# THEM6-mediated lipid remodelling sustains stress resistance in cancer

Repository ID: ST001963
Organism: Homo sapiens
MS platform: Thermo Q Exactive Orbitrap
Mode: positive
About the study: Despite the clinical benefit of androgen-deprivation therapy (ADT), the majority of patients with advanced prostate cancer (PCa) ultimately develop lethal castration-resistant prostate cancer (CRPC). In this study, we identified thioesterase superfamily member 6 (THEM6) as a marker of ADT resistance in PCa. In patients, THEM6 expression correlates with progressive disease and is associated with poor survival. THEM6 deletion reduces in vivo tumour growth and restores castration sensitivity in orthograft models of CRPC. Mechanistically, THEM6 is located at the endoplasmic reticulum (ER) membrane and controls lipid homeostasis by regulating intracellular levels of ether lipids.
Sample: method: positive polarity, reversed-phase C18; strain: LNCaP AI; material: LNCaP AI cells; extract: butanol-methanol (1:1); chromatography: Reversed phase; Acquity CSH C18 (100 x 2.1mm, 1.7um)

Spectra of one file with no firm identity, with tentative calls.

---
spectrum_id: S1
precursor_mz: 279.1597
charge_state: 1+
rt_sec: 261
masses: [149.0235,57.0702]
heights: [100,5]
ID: [M+H]+ of C16H22O4; a weak lead is Dibutyl phthalate, CCCCOC(=O)c1ccccc1C(=O)OCCCC or something close to it. Likely class: Benzene and substituted derivatives.
Annotated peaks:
  149.0235: C8H5O3+ (loss of C8H18O)
  57.0702: C4H9+
Candidates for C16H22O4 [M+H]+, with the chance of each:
  67% Dibutyl phthalate, CCCCOC(=O)c1ccccc1C(=O)OCCCC
  9% Diisobutyl phthalate, CC(C)COC(=O)c1ccccc1C(=O)OCC(C)C
  24% other

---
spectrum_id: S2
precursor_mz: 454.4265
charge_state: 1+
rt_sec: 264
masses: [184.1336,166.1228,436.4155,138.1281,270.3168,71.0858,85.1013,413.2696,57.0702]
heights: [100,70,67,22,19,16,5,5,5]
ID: [M+H]+ of C28H55NO3; a weak lead is 10-(octadecylamino)-10-oxodecanoic acid, CCCCCCCCCCCCCCCCCCNC(=O)CCCCCCCCC(=O)O or something close to it. Likely class: Fatty Acyls.
Annotated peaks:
  436.4155: C28H54NO2+ (loss of H2O)
  270.3168: C18H40N+ (loss of C10H16O3)
  184.1336: C10H18NO2+
  166.1228: C10H16NO+
  138.1281: C9H16N+
  85.1013: C6H13+
  71.0858: C5H11+
  57.0702: C4H9+
Candidates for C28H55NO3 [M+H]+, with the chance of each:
  70% 10-(octadecylamino)-10-oxodecanoic acid, CCCCCCCCCCCCCCCCCCNC(=O)CCCCCCCCC(=O)O
  30% other

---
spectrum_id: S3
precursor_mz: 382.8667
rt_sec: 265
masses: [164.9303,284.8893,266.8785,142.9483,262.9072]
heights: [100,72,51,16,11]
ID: Likely inorganic or metal-containing ion.

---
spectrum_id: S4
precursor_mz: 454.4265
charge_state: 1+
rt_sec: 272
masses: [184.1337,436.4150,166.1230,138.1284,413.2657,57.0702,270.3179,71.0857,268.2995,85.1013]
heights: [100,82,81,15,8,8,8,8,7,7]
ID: [M+H]+ of C28H55NO3; a weak lead is 10-(octadecylamino)-10-oxodecanoic acid, CCCCCCCCCCCCCCCCCCNC(=O)CCCCCCCCC(=O)O or something close to it. Likely class: Fatty Acyls.
Annotated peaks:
  436.4150: C28H54NO2+ (loss of H2O)
  268.2995: C18H38N+ (loss of C10H18O3)
  184.1337: C10H18NO2+
  166.1230: C10H16NO+
  138.1284: C9H16N+
  85.1013: C6H13+
  71.0857: C5H11+
  57.0702: C4H9+
Candidates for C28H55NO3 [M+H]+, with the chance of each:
  70% 10-(octadecylamino)-10-oxodecanoic acid, CCCCCCCCCCCCCCCCCCNC(=O)CCCCCCCCC(=O)O
  30% other

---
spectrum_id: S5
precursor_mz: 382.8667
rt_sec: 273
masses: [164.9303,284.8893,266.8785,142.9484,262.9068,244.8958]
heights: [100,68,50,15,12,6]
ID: Likely inorganic or metal-containing ion.

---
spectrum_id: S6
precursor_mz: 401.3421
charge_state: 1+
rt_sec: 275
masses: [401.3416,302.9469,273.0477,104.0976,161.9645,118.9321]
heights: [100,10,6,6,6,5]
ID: Best ion formula, uncertain: C27H45O2+.

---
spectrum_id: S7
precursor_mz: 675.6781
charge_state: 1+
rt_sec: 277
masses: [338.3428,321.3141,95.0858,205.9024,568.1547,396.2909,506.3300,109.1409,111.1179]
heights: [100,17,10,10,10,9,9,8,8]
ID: Probably FA 22:1 amide, C22H43NO, as [2M+H]+. Another ion of the same compound would help confirm this.
Annotated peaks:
  338.3428: C22H44NO+
  111.1179: C8H15+
  95.0858: C7H11+

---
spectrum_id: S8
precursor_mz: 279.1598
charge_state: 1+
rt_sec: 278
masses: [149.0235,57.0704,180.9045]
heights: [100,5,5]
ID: Tentatively MEHP, CCCCC(CC)COC(=O)c1ccccc1C(=O)O (C16H22O4, [M+H]+). Likely class: Benzene and substituted derivatives.
Annotated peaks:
  149.0235: C8H5O3+ (loss of C8H18O)
  57.0704: C4H9+
Candidates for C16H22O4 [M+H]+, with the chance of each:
  66% MEHP, CCCCC(CC)COC(=O)c1ccccc1C(=O)O
  4% Octyl hydrogen phthalate, CCCCCCCCOC(=O)c1ccccc1C(=O)O
  30% other

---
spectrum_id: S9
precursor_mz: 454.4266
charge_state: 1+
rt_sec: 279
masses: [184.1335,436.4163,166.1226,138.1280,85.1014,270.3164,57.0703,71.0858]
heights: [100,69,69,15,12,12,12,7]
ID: [M+H]+ of C28H55NO3; a weak lead is 10-(octadecylamino)-10-oxodecanoic acid, CCCCCCCCCCCCCCCCCCNC(=O)CCCCCCCCC(=O)O or something close to it. Likely class: Fatty Acyls.
Annotated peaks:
  436.4163: C28H54NO2+ (loss of H2O)
  270.3164: C18H40N+ (loss of C10H16O3)
  184.1335: C10H18NO2+
  166.1226: C10H16NO+
  138.1280: C9H16N+
  85.1014: C6H13+
  71.0858: C5H11+
  57.0703: C4H9+
Candidates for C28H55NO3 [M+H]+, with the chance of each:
  70% 10-(octadecylamino)-10-oxodecanoic acid, CCCCCCCCCCCCCCCCCCNC(=O)CCCCCCCCC(=O)O
  30% other

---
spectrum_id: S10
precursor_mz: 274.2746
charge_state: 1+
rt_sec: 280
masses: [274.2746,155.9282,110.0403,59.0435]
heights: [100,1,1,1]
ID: The ion is C16H36NO2+.

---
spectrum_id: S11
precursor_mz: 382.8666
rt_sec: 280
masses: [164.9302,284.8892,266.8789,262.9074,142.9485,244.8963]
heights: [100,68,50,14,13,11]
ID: Likely inorganic or metal-containing ion.

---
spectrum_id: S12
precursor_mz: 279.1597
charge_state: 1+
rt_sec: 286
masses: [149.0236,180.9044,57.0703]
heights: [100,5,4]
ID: Tentatively MEHP, CCCCC(CC)COC(=O)c1ccccc1C(=O)O (C16H22O4, [M+H]+). Likely class: Benzene and substituted derivatives.
Annotated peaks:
  149.0236: C8H5O3+ (loss of C8H18O)
  57.0703: C4H9+
Candidates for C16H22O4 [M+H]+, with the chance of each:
  66% MEHP, CCCCC(CC)COC(=O)c1ccccc1C(=O)O
  4% Octyl hydrogen phthalate, CCCCCCCCOC(=O)c1ccccc1C(=O)O
  30% other

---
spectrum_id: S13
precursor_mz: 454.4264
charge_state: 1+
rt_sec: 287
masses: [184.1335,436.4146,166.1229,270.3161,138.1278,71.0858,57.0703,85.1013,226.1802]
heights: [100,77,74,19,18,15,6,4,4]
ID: [M+H]+ of C28H55NO3; a weak lead is 10-(octadecylamino)-10-oxodecanoic acid, CCCCCCCCCCCCCCCCCCNC(=O)CCCCCCCCC(=O)O or something close to it. Likely class: Fatty Acyls.
Annotated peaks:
  436.4146: C28H54NO2+ (loss of H2O)
  270.3161: C18H40N+ (loss of C10H16O3)
  226.1802: C13H24NO2+
  184.1335: C10H18NO2+
  166.1229: C10H16NO+
  138.1278: C9H16N+
  85.1013: C6H13+
  71.0858: C5H11+
  57.0703: C4H9+
Candidates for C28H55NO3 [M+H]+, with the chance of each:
  70% 10-(octadecylamino)-10-oxodecanoic acid, CCCCCCCCCCCCCCCCCCNC(=O)CCCCCCCCC(=O)O
  30% other

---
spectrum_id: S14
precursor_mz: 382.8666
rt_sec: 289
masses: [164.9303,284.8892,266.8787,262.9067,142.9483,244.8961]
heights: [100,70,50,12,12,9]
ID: Likely inorganic or metal-containing ion.

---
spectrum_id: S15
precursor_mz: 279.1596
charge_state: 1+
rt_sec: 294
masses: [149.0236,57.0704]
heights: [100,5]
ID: Tentatively MEHP, CCCCC(CC)COC(=O)c1ccccc1C(=O)O (C16H22O4, [M+H]+). Likely class: Benzene and substituted derivatives.
Annotated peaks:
  149.0236: C8H5O3+ (loss of C8H18O)
  57.0704: C4H9+
Candidates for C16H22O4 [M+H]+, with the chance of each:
  66% MEHP, CCCCC(CC)COC(=O)c1ccccc1C(=O)O
  4% Octyl hydrogen phthalate, CCCCCCCCOC(=O)c1ccccc1C(=O)O
  30% other

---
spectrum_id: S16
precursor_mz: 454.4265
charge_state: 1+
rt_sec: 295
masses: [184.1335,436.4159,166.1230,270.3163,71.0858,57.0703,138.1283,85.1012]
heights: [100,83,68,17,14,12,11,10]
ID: [M+H]+ of C28H55NO3; a weak lead is 10-(octadecylamino)-10-oxodecanoic acid, CCCCCCCCCCCCCCCCCCNC(=O)CCCCCCCCC(=O)O or something close to it. Likely class: Fatty Acyls.
Annotated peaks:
  436.4159: C28H54NO2+ (loss of H2O)
  270.3163: C18H40N+ (loss of C10H16O3)
  184.1335: C10H18NO2+
  166.1230: C10H16NO+
  138.1283: C9H16N+
  85.1012: C6H13+
  71.0858: C5H11+
  57.0703: C4H9+
Candidates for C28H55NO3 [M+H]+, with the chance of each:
  70% 10-(octadecylamino)-10-oxodecanoic acid, CCCCCCCCCCCCCCCCCCNC(=O)CCCCCCCCC(=O)O
  30% other
